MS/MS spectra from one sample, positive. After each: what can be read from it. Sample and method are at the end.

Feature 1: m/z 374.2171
BIG PEAKS (above 40% of base peak): 74.097 [C4H12N+],88.112 [C5H14N+],101.060 [C5H9O2+],123.081,169.088 [C12H11N+•],211.973
Result: Best ion formula, uncertain: C18H32NO7+. A better scan would help confirm this. The spectrum may be mixed. tR 1.4 min. Energy setting: 30.

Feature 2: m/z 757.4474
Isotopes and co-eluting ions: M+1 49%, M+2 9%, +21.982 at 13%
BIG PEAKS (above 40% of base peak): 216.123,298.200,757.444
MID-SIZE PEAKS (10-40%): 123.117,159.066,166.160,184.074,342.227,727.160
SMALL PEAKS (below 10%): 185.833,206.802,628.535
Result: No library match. No confident formula. By mass alone: 159.066 C8H7N4+, 123.117 C9H15+. tR 1.4 min. Energy setting: 30.

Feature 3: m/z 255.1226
BIG PEAKS (above 40% of base peak): 55.026,97.064 [C6H9O+],111.044 [C6H7O2+],123.081 [C8H11O+],125.096 [C8H13O+],127.112 [C8H15O+],137.096 [C9H13O+],161.935,168.861,195.138,237.187,241.749
Result: Best ion formula, uncertain: C13H19O5+. A better scan would help confirm this. The spectrum may be mixed. tR 1.4 min. Energy setting: 30.

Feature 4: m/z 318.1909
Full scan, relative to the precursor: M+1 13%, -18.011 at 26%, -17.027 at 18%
BIG PEAKS (above 40% of base peak): 97.065 [C6H9O+],99.044 [C5H7O2+],101.060 [C5H9O2+]
MID-SIZE PEAKS (10-40%): 63.927,89.014,113.060 [C6H9O2+],115.075 [C6H11O2+],123.080 [C8H11O+],157.086 [C8H13O3+]
Result: Best ion formula, uncertain: C15H28NO6+. tR 1.4 min. Energy setting: 30.

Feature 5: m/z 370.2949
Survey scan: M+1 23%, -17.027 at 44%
BIG PEAKS (above 40% of base peak): 85.028 [C4H5O2+],370.295 [precursor]
MID-SIZE PEAKS (10-40%): 71.024,88.112 [C5H14N+],109.077,140.128,281.230
Result: Best ion formula, uncertain: C21H40NO4+. tR 1.4 min. Energy setting: 30.

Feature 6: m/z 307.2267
BIG PEAKS (above 40% of base peak): 109.101 [C8H13+],123.117 [C9H15+],219.138 [C14H19O2+],289.216 [C19H29O2+]
MID-SIZE PEAKS (10-40%): 149.133 [C11H17+],215.200 [C13H27O2+],307.226 [precursor]
Result: C19H31O3+; most likely C19H30O3 as [M+H]+. No structure assigned. The spectrum may be mixed. tR 1.4 min. Energy setting: 30.

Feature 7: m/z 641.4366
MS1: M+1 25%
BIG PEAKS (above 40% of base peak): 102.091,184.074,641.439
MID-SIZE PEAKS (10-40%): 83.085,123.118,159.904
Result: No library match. No confident formula. By mass alone: 102.091 C5H12NO+, 83.085 C6H11+. tR 1.4 min. Energy setting: 30.

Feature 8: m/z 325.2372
BIG PEAKS (above 40% of base peak): 60.988,109.101 [C8H13+],113.059 [C6H9O2+],121.101 [C9H13+],123.080 [C8H11O+],123.116 [C9H15+],125.096 [C8H13O+],137.133 [C10H17+],139.112 [C9H15O+],153.128 [C10H17O+]
Result: Best ion formula, uncertain: C19H33O4+. The spectrum may be mixed. tR 1.4 min. Energy setting: 30.

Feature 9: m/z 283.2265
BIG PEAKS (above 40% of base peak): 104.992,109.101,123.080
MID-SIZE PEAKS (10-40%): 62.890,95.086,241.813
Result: Best ion formula, uncertain: C17H31O3+. A better scan would help confirm this. Some main peaks are unassigned, so the spectrum may be mixed. The spectrum may be mixed. tR 1.4 min. Energy setting: 30.

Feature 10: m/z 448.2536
BIG PEAKS (above 40% of base peak): 88.112 [C5H14N+],99.044 [C5H7O2+]
MID-SIZE PEAKS (10-40%): 113.059 [C6H9O2+],181.181,271.021
Result: Best ion formula, uncertain: C21H38NO9+. Another ion of the same compound would help confirm this. The spectrum may be mixed. tR 1.5 min. Energy setting: 30.

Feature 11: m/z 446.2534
BIG PEAKS (above 40% of base peak): 88.112,119.086 [C9H11+],133.101 [C10H13+]
MID-SIZE PEAKS (10-40%): 99.044 [C5H7O2+],135.081 [C9H11O+],304.074
Result: Composition C25H36NO6+; not identified further. A better scan would help confirm this. The spectrum may be mixed. tR 1.5 min. Energy setting: 30.

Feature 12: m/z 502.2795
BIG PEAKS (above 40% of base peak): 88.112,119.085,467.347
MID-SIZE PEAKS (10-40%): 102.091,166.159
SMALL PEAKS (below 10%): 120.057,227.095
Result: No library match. No confident formula. By mass alone: 166.159 C11H20N+, 119.085 C9H11+, 102.091 C5H12NO+, 88.112 C5H14N+. The spectrum may be mixed. tR 1.5 min. Energy setting: 30.

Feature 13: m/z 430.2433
BIG PEAKS (above 40% of base peak): 88.112,119.085 [C9H11+],127.075 [C7H11O2+],133.102 [C10H13+],298.201 [C16H28NO4+]
MID-SIZE PEAKS (10-40%): 102.127,114.913,120.089,123.117 [C9H15+],134.105,141.158,155.070 [C8H11O3+],160.950,216.123 [C10H18NO4+]
Result: Best ion formula, uncertain: C21H36NO8+. Likely class: Carboxylic acids and derivatives. A better scan would help confirm this. The spectrum may be mixed. tR 1.5 min. Energy setting: 30.

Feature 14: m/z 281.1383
BIG PEAKS (above 40% of base peak): 104.992,133.065 [C9H9O+]
MID-SIZE PEAKS (10-40%): 109.101 [C8H13+],123.081 [C8H11O+],135.080 [C9H11O+],162.854
Result: Best ion formula, uncertain: C15H21O5+. The spectrum may be mixed. tR 1.5 min. Energy setting: 30.

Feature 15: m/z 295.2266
BIG PEAKS (above 40% of base peak): 91.948,123.117 [C9H15+],125.096 [C8H13O+],137.094,277.216 [C18H29O2+],295.228 [precursor]
Result: Best ion formula, uncertain: C18H31O3+. The spectrum may be mixed. tR 1.5 min. Energy setting: 30.

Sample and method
Source: Caenorhabditis elegans
Mass spectrometer: Thermo Orbitrap ID-X Tribrid
Sample: material: whole worms (day 1 adults); medium: NGM plates with OP50, 51 mM NaCl; method: positive mode lipidomics, C18; time: day 1 adult; genotype: wild type; chromatography: Reversed phase; Thermo Accucore Vanquish C18+ UHPLC (100 x 2.1mm, 1.5um)
Study: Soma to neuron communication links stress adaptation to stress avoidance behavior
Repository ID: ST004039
